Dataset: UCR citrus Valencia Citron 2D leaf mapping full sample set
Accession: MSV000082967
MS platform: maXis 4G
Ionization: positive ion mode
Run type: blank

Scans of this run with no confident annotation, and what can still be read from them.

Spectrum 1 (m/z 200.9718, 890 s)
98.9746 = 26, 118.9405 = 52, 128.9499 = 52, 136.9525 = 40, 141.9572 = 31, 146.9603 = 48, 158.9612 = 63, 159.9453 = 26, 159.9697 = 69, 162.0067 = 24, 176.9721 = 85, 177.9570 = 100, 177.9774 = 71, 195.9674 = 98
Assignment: Likely inorganic or metal-containing ion.

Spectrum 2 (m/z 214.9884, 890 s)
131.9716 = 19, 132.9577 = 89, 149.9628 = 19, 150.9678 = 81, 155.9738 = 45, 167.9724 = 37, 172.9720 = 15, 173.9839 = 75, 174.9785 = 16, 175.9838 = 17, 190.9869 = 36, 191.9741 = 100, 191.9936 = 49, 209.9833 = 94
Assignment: Likely inorganic or metal-containing ion.

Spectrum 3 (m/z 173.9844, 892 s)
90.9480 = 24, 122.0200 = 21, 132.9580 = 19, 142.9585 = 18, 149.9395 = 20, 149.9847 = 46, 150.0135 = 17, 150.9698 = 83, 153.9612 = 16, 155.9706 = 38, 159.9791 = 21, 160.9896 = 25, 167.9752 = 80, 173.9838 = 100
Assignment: Likely inorganic or metal-containing ion. A better scan would help confirm this.

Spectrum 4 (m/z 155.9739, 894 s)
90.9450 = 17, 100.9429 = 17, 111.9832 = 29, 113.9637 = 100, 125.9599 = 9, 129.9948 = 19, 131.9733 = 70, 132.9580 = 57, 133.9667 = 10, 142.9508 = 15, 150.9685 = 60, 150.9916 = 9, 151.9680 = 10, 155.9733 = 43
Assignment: Likely inorganic or metal-containing ion.

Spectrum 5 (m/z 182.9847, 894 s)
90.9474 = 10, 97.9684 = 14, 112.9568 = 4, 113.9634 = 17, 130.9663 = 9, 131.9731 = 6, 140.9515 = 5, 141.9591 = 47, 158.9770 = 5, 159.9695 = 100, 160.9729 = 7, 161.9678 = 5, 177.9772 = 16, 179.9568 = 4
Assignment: Likely inorganic or metal-containing ion.

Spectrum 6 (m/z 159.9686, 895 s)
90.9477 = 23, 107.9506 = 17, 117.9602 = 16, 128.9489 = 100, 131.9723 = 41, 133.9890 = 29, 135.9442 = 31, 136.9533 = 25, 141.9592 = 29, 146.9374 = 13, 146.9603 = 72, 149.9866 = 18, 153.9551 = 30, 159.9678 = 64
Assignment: Likely inorganic or metal-containing ion.

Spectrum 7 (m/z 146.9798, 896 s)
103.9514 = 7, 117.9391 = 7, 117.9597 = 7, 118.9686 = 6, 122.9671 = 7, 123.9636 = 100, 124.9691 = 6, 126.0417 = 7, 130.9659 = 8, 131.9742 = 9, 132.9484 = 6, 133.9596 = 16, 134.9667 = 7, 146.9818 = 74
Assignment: Likely inorganic or metal-containing ion. A better scan would help confirm this.

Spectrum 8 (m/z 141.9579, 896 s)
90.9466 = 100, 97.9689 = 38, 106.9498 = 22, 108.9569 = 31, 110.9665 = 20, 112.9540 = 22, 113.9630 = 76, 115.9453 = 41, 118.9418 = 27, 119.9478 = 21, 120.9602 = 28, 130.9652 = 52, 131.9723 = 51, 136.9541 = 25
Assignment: Likely inorganic or metal-containing ion.
